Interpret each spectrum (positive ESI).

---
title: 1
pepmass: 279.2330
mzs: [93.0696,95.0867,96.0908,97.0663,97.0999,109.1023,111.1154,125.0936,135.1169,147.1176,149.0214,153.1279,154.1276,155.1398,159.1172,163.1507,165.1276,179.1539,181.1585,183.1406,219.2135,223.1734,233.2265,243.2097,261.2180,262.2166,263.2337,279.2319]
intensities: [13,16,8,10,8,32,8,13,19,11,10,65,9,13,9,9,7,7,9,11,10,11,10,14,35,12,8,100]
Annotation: Composition C18H31O2+; not identified further. tR 389 s.

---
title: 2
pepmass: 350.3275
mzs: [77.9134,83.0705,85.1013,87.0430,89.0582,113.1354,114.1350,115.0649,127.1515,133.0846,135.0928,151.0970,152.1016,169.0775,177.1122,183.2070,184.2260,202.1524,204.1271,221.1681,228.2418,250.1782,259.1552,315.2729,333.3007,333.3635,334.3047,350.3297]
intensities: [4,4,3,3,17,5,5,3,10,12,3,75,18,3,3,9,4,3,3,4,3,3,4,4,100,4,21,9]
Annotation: Tentative composition C19H44NO4+. A better scan would help confirm this. tR 415 s.
Fragment ions: 350.3297: precursor; 333.3007: C19H41O4+; 151.0970: C6H15O4+
Chance of each structure for C19H40O4 [M+NH4]+: 0.32 2-[2-(2-tridecoxyethoxy)ethoxy]ethanol, CCCCCCCCCCCCCOCCOCCOCCO; 0.68 other

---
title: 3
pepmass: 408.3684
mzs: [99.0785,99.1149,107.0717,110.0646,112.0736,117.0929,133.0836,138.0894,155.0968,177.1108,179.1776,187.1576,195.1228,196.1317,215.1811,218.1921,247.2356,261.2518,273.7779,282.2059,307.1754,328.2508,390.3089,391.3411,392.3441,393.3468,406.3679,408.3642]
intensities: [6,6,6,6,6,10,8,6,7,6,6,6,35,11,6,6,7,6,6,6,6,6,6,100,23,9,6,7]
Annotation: Tentative composition C22H50NO5+. tR 429 s.
Fragment ions: 408.3642: precursor; 391.3411: C22H47O5+; 195.1228: C8H19O5+
Chance of each structure for C22H46O5 [M+NH4]+: 0.38 2-[2-[2-(2-tetradecoxyethoxy)ethoxy]ethoxy]ethanol, CCCCCCCCCCCCCCOCCOCCOCCOCCO; 0.62 other

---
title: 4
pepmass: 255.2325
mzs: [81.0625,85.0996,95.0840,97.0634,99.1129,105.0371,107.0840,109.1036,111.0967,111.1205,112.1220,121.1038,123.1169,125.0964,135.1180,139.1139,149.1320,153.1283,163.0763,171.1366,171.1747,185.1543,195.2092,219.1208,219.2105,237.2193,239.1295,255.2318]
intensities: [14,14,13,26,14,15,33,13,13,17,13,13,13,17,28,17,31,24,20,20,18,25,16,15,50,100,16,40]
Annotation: Composition C16H31O2+; not identified further. A better scan would help confirm this. Some main peaks are unassigned, so the spectrum may be mixed. tR 434 s.

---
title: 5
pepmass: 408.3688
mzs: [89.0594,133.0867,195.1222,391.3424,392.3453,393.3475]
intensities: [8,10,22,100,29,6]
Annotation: Tentative composition C22H50NO5+. A better scan would help confirm this. tR 448 s.
Fragment ions: 391.3424: C22H47O5+; 195.1222: C8H19O5+
Chance of each structure for C22H46O5 [M+NH4]+: 0.27 2-[2-[2-(2-tetradecoxyethoxy)ethoxy]ethoxy]ethanol, CCCCCCCCCCCCCCOCCOCCOCCOCCO; 0.73 other

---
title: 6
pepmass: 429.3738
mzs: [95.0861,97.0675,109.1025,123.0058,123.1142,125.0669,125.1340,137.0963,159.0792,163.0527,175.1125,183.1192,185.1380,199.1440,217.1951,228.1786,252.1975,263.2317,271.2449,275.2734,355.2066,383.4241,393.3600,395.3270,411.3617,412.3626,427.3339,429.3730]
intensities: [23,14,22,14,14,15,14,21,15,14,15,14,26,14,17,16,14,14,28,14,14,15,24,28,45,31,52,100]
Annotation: Composition C29H49O2+; not identified further. Some main peaks are unassigned, so the spectrum may be mixed. tR 456 s.

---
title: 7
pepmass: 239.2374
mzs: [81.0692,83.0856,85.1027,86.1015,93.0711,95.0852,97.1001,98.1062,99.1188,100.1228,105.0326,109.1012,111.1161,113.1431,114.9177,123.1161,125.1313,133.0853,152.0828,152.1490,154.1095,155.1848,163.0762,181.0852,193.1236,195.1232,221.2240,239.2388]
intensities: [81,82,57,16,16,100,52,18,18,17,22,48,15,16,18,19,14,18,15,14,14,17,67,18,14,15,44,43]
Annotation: Composition C16H31O+; not identified further. tR 465 s.

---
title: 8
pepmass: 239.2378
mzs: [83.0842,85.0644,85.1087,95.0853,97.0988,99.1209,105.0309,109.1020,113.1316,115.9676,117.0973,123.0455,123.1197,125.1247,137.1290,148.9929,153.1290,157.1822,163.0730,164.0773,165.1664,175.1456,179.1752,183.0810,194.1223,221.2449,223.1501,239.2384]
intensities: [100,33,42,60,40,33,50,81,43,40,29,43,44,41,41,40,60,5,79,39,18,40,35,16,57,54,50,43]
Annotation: Ion C16H31O+, likely [M+H]+ of C16H30O; structure open. Some main peaks are unassigned, so the spectrum may be mixed. tR 466 s.

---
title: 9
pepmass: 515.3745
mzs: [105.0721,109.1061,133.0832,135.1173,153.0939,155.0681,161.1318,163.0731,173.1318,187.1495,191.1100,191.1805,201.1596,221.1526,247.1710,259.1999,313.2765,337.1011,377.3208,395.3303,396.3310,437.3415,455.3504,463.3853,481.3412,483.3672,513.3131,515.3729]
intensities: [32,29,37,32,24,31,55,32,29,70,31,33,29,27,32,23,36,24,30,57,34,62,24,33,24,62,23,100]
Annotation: Composition C32H51O5+; not identified further. tR 478 s.

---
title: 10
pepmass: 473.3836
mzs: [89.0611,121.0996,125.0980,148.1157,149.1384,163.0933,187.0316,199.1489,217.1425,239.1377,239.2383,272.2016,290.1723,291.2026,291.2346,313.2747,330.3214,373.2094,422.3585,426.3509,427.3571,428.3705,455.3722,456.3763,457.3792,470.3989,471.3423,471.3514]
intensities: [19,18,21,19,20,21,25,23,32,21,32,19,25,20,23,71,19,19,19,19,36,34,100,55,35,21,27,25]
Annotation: Composition C27H53O6+; not identified further. A better scan would help confirm this. Some main peaks are unassigned, so the spectrum may be mixed. tR 479 s.

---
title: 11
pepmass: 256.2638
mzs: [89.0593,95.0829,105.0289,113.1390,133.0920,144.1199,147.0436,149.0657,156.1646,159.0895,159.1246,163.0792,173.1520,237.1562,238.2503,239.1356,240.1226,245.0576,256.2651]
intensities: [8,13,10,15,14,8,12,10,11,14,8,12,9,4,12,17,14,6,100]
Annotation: Tentative composition C16H34NO+. A better scan would help confirm this. tR 483 s.

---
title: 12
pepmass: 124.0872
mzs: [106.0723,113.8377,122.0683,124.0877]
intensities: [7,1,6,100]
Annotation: Ion C6H10N3+, likely [M+H]+ of C6H9N3; structure open. tR 502 s.

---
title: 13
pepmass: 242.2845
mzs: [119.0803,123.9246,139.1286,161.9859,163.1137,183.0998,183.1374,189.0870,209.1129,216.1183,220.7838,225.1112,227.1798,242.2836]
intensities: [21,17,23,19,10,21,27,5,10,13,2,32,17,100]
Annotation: Tentative composition C16H36N+. Some main peaks are unassigned, so the spectrum may be mixed. tR 525 s.

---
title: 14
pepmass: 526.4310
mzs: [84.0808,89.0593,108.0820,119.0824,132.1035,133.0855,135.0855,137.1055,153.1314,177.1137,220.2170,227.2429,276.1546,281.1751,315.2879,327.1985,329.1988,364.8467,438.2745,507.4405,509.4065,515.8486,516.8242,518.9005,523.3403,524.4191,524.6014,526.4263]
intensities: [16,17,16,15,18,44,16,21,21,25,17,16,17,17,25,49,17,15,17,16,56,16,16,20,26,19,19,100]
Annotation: By mass alone: 89.0593 C4H9O2+, 84.0808 C5H10N+. No confident formula. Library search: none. tR 535 s.

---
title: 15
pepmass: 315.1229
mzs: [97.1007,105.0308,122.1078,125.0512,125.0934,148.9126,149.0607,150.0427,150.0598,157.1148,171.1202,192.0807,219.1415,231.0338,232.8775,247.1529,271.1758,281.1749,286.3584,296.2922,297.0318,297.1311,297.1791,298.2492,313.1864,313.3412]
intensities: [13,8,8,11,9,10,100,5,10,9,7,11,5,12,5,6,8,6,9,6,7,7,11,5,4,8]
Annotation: Tentatively Diethylene glycol dibenzoate, O=C(OCCOCCOC(=O)c1ccccc1)c1ccccc1 or a related isomer (C18H18O5, [M+H]+). tR 537 s.
Fragment ions: 149.0607: C9H9O2+; 97.1007: C7H13+
Chance of each structure for C18H18O5 [M+H]+: 0.43 Diethylene glycol dibenzoate, O=C(OCCOCCOC(=O)c1ccccc1)c1ccccc1; 0.57 other

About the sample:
Source: Homo sapiens
MS platform: maXis
Preparation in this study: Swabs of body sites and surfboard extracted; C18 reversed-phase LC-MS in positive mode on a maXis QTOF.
Sample metadata: material: skin swab: Foot; method: C18 reversed phase, positive mode, maXis
Project: Surferbiome Ireland
Tags: surfer, american gut
